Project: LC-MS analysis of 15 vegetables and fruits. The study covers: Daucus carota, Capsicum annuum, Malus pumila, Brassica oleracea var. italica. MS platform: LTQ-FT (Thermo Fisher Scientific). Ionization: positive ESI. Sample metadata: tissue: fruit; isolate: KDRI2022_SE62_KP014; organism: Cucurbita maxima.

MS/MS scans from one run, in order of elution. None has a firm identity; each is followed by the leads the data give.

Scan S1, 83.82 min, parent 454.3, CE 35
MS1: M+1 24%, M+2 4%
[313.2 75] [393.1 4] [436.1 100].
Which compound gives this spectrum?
Best ion formula, uncertain: C21H45NO7P+. This spectrum alone may not be enough to confirm it.

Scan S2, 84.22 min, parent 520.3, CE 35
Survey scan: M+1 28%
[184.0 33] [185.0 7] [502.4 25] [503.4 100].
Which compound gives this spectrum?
Best ion formula, uncertain: C26H51NO7P+. This spectrum alone may not be enough to confirm it.

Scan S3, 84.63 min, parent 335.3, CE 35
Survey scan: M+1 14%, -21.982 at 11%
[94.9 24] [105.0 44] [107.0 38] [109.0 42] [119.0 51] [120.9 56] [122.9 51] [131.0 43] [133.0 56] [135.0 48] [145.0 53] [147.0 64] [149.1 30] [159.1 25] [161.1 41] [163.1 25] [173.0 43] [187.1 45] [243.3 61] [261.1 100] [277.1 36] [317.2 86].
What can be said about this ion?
Best ion formula, uncertain: C21H35O3+. This spectrum alone may not be enough to confirm it.

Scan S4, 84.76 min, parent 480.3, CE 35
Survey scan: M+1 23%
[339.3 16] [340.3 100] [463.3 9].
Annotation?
Best ion formula, uncertain: C23H47NO7P+. This spectrum alone may not be enough to confirm it. Estimated probability 0.83.

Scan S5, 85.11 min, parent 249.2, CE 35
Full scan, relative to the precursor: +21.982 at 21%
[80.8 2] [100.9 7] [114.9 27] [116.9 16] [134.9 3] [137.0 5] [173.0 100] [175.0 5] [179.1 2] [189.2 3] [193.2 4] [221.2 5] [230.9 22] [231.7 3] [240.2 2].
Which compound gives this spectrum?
Best ion formula, uncertain: C13H29O4+. This spectrum alone may not be enough to confirm it.

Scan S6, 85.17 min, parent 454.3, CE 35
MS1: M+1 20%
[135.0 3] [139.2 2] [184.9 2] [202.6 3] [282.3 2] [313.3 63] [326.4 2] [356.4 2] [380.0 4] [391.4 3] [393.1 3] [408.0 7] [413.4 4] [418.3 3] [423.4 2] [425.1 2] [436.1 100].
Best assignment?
Best ion formula, uncertain: C21H45NO7P+. This spectrum alone may not be enough to confirm it.

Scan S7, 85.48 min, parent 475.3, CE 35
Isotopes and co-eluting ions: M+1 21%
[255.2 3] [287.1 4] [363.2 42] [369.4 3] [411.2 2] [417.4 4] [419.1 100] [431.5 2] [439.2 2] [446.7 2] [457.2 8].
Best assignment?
Best ion formula, uncertain: C28H44O4P+. This spectrum alone may not be enough to confirm it.

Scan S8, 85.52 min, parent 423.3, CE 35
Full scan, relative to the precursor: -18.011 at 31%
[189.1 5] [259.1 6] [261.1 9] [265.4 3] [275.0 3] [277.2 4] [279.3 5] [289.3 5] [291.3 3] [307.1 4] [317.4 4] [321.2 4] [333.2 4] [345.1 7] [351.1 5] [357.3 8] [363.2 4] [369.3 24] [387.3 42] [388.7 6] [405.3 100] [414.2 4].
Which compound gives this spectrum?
Best ion formula, uncertain: C24H39O6+. This spectrum alone may not be enough to confirm it.

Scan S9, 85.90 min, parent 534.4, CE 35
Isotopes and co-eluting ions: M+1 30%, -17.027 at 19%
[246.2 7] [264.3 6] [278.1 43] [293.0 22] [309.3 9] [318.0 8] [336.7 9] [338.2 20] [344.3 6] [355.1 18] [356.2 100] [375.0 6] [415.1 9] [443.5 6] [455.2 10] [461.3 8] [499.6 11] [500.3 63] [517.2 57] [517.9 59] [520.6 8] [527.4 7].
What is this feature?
Best ion formula, uncertain: C27H52NO9+. This spectrum alone may not be enough to confirm it.

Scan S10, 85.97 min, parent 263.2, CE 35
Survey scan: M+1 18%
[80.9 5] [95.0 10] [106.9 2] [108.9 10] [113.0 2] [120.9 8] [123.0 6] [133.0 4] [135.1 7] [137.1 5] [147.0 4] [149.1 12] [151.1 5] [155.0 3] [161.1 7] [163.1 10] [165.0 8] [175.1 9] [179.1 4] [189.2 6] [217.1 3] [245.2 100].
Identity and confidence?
Best ion formula, uncertain: C18H31O+. This spectrum alone may not be enough to confirm it.

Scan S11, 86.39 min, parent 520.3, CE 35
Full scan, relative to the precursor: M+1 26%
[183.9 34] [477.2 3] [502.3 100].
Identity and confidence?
Best ion formula, uncertain: C26H51NO7P+. This spectrum alone may not be enough to confirm it.

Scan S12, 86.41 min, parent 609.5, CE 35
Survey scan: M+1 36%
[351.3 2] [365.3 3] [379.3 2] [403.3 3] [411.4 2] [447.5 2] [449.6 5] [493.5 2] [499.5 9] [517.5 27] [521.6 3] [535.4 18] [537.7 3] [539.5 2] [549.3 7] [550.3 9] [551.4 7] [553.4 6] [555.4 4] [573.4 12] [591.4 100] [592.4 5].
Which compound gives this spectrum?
Best ion formula, uncertain: C39H61O5+. This spectrum alone may not be enough to confirm it.

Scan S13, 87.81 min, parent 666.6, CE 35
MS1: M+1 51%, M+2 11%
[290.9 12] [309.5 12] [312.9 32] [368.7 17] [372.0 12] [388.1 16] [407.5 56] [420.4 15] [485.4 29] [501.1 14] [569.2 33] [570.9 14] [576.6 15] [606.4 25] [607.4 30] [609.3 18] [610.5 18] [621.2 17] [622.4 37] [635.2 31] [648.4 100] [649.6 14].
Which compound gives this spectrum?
Best ion formula, uncertain: C41H80NO5+. This spectrum alone may not be enough to confirm it.

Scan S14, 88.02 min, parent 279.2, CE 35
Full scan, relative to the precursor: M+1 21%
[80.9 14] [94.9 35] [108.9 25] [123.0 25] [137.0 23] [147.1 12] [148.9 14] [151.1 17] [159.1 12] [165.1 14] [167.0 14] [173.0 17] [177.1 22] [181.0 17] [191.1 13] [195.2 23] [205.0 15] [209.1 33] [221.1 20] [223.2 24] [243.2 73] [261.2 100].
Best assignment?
Best ion formula, uncertain: C18H31O2+. This spectrum alone may not be enough to confirm it.

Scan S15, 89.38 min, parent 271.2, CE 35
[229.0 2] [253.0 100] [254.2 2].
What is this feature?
Best ion formula, uncertain: C16H31O3+. This spectrum alone may not be enough to confirm it.

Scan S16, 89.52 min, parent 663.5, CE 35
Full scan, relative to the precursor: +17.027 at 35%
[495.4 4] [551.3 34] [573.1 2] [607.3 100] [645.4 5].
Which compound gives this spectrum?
Best ion formula, uncertain: C42H64O4P+. This spectrum alone may not be enough to confirm it.

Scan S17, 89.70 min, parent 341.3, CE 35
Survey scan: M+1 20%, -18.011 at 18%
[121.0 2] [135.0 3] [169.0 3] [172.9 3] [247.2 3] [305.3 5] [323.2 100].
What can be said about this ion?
Best ion formula, uncertain: C23H33O2+. This spectrum alone may not be enough to confirm it.

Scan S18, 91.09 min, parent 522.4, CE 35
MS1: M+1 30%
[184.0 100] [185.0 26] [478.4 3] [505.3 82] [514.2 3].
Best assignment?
Best ion formula, uncertain: C26H53NO7P+. This spectrum alone may not be enough to confirm it.

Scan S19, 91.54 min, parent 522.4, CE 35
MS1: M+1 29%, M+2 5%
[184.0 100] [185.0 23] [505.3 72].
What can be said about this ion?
Best ion formula, uncertain: C26H53NO7P+. This spectrum alone may not be enough to confirm it. Estimated probability 0.81.

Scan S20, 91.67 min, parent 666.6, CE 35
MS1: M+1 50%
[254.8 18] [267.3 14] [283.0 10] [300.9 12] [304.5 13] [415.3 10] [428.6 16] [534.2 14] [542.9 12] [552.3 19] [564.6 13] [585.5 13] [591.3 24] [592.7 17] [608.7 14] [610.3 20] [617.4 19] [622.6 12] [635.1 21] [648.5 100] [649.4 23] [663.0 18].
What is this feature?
Best ion formula, uncertain: C41H80NO5+. This spectrum alone may not be enough to confirm it.

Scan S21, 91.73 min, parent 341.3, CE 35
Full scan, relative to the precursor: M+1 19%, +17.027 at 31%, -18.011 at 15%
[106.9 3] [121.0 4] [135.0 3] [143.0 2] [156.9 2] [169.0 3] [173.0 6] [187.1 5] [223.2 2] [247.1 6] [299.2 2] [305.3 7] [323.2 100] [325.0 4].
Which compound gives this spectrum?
Best ion formula, uncertain: C23H33O2+. This spectrum alone may not be enough to confirm it.

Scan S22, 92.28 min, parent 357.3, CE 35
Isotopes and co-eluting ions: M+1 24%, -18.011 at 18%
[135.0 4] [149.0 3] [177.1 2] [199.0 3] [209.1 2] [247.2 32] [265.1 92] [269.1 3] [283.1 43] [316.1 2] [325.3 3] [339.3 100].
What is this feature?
Best ion formula, uncertain: C21H41O4+. This spectrum alone may not be enough to confirm it.
